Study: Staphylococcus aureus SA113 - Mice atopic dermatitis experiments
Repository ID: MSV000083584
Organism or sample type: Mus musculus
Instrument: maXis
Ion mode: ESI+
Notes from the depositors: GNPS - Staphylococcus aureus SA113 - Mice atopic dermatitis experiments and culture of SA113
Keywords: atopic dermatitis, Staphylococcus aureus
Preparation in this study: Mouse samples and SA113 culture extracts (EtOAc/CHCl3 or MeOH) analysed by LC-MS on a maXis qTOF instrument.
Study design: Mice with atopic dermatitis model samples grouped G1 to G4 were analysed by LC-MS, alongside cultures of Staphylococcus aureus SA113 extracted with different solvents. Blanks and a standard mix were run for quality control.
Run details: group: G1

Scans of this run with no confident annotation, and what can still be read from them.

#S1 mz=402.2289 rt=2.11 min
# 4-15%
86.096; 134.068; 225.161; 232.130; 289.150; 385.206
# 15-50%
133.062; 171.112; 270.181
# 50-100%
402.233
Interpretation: Losses from the precursor: NH3 to 385.206. Small ions: 86.096 C5H12N+.

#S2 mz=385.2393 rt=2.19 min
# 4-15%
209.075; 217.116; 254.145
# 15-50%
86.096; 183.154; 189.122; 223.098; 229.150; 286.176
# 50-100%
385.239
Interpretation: Small ions: 86.096 C5H12N+.

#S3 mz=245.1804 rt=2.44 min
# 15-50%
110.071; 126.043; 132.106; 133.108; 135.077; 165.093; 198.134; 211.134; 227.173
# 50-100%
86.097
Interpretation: Losses from the precursor: H2O to 227.173. Small ions: 86.097 C5H12N+.

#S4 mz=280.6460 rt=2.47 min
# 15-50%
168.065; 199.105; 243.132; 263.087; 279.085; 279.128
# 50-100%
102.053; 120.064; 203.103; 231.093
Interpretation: Not annotated.

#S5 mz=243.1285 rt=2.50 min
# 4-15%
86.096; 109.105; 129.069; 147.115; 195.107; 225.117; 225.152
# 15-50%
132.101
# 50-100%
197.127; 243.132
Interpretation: Losses from the precursor: CH2O2 to 197.127. Small ions: 86.096 C5H12N+.

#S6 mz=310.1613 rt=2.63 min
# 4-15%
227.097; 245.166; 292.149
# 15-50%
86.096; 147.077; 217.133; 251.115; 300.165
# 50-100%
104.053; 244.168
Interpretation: Small ions: 86.096 C5H12N+.

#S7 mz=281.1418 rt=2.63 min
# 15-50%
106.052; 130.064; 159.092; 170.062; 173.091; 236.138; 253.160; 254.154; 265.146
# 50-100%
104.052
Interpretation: Not annotated.

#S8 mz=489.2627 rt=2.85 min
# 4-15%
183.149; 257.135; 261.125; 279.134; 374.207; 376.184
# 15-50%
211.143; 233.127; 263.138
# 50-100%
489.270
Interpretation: [M+H]+ of C25H36N4O6; a weak lead is CC(C)CC(N)C(=O)N1CCCC1C(=O)NC(Cc1ccc(O)cc1)C(=O)N1CCCC1C(=O)O or something close to it. Class: Polypeptides. Estimated probability 0.52.
Possible structures for C25H36N4O6 [M+H]+ (probability): CC(C)CC(N)C(=O)N1CCCC1C(=O)NC(Cc1ccc(O)cc1)C(=O)N1CCCC1C(=O)O, p=19%; CCC(C)C(N)C(=O)N1CCCC1C(=O)NC(Cc1ccc(O)cc1)C(=O)N1CCCC1C(=O)O (in silico), p=4%; other, p=77%
Annotated peaks: 183.149 = C10H19N2O+; 211.143 = C11H19N2O2+; 257.135 = C20H17+; 261.125 = C14H17N2O3+; 279.134 = C14H19N2O4+; 374.207 = C20H28N3O4+; 376.184 = C19H26N3O5+; 489.270 = C25H37N4O6+ precursor

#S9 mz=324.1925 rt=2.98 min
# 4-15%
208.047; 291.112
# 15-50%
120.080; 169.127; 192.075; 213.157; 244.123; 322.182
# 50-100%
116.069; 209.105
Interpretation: Small ions: 116.069 C5H10NO2+.

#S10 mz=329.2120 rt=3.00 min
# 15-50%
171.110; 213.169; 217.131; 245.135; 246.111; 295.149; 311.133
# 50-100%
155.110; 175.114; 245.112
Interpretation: No confident match or formula.

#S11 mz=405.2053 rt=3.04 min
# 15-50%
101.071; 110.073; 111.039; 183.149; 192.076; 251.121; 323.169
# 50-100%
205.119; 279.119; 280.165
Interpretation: Small ions: 101.071 C4H9N2O+.

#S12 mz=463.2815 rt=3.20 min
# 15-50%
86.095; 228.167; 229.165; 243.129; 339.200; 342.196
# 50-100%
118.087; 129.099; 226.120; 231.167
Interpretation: Small ions: 118.087 C5H12NO2+, 86.095 C5H12N+.

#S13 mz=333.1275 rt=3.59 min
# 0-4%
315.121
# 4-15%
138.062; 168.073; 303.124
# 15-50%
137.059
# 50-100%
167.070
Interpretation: Possibly a dimer of the ion at 167.070.

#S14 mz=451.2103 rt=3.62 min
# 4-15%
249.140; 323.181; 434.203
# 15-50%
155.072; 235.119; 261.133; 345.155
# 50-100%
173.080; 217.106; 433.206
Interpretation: Likely formula C20H34O11 ([M+H]+, ion C20H35O11+). A better scan would help confirm this. Estimated probability 0.73.
Possible structures for C20H34O11 [M+H]+ (probability): O=C(O)CCCCC(=O)OCCOCCOC(=O)CCCCC(=O)OCCOCCO (in silico), p=6%; O=C(CCCCC(=O)OCCOCCOC(=O)CCCCC(=O)OCCO)OCCO (in silico), p=4%; other, p=90%
Annotated peaks: 155.072 = C8H11O3+; 173.080 = C8H13O4+; 217.106 = C10H17O5+; 235.119 = C10H19O6+; 261.133 = C12H21O6+; 345.155 = C16H25O8+; 433.206 = C20H33O10+ (loss of H2O)

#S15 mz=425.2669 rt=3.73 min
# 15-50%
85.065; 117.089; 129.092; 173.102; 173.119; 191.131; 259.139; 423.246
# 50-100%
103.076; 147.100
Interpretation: No confident match or formula.

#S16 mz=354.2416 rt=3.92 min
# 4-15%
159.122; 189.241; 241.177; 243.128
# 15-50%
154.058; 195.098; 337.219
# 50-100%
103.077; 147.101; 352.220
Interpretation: Losses from the precursor: NH3 to 337.219.

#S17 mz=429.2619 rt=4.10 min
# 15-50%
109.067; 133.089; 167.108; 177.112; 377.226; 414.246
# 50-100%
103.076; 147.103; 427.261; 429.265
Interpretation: Unknown.

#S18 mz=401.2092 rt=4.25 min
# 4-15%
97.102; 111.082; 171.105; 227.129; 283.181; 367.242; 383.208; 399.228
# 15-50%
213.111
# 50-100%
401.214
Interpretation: Small ions: 111.082 C7H11O+, 97.102 C7H13+.

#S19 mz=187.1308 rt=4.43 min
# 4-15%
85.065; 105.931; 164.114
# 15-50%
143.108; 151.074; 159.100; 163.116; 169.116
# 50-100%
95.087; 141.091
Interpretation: Likely formula C10H18O3 ([M+H]+, ion C10H19O3+). Estimated probability 0.71.
Possible structures for C10H18O3 [M+H]+ (probability): ethyl 2-acetylhexanoate, CCCCC(C(C)=O)C(=O)OCC, p=12%; other, p=88%
Annotated peaks: 85.065 = C5H9O+; 95.087 = C7H11+ (loss of C3H8O3); 141.091 = C8H13O2+ (loss of C2H6O); 143.108 = C8H15O2+ (loss of C2H4O)

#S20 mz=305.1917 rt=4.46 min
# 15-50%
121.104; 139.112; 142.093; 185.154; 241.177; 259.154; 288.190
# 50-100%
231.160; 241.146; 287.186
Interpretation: Losses from the precursor: H2O to 287.186, C2H6O to 259.154, CH2O2 + H2O to 241.177.

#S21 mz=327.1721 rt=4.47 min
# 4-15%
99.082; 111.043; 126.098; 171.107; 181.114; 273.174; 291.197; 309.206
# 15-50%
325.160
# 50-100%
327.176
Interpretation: Losses from the precursor: HCl to 291.197.

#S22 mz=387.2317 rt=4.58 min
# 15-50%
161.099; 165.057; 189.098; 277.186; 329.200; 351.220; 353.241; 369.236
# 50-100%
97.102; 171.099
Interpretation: Small ions: 97.102 C7H13+.

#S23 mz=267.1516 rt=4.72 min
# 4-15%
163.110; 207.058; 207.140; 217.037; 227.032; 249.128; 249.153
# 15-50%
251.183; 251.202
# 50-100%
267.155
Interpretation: Not annotated.

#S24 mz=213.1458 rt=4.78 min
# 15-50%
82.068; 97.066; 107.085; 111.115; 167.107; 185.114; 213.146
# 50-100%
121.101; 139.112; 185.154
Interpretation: Tentative composition C12H21O3+. Estimated probability 0.86.
Annotated peaks: 97.066 = C6H9O+; 107.085 = C8H11+; 121.101 = C9H13+ (loss of C3H8O3); 139.112 = C9H15O+ (loss of C3H6O2); 167.107 = C10H15O2+ (loss of C2H6O); 185.154 = C11H21O2+ (loss of CO)

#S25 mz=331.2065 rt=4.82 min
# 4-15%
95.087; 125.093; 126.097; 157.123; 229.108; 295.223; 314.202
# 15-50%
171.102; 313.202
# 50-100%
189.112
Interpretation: Small ions: 95.087 C7H11+. Candidate ion formulas, none certain: C17H31O6+ (64% of fragment height).

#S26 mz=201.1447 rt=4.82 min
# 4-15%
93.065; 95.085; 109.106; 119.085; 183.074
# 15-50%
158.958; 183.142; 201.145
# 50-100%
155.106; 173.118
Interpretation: Losses from the precursor: C2H6O to 155.106.

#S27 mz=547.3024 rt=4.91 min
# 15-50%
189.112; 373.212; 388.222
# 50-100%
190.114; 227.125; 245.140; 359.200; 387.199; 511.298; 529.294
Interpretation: Losses from the precursor: H2O to 529.294. Candidate ion formulas, none certain: C26H47N2O8S+ (91% of fragment height).

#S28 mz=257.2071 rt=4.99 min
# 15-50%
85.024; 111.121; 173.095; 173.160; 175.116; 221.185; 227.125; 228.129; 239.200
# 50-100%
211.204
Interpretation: Losses from the precursor: H2O to 239.200, CH2O2 to 211.204.

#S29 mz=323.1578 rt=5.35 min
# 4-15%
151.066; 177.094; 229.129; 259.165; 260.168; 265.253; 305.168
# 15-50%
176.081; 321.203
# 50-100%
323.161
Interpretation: Tentative composition C16H23N2O5+. The call may need more than this one scan.

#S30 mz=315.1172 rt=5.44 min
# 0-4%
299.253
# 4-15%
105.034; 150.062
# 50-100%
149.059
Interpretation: Candidate ion formulas, none certain: C13H19N2O7+ (57% of fragment height).

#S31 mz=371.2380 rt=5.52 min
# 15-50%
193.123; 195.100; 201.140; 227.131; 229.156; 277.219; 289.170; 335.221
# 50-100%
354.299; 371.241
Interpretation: Losses from the precursor: 2 H2O to 335.221.

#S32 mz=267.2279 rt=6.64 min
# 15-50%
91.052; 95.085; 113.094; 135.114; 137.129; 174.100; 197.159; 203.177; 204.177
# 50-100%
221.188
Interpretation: Losses from the precursor: C2H6O to 221.188.

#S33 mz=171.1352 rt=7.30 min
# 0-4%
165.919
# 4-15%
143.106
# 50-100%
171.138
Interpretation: Tentative composition C10H19O2+. Possibly formed in the source. Estimated probability 0.64.
Annotated peaks: 143.106 = C8H15O2+ (loss of C2H4); 171.138 = C10H19O2+ precursor

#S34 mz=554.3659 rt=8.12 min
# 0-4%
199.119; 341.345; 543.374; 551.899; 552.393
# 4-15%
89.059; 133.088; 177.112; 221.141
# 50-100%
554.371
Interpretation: Small ions: 89.059 C4H9O2+.
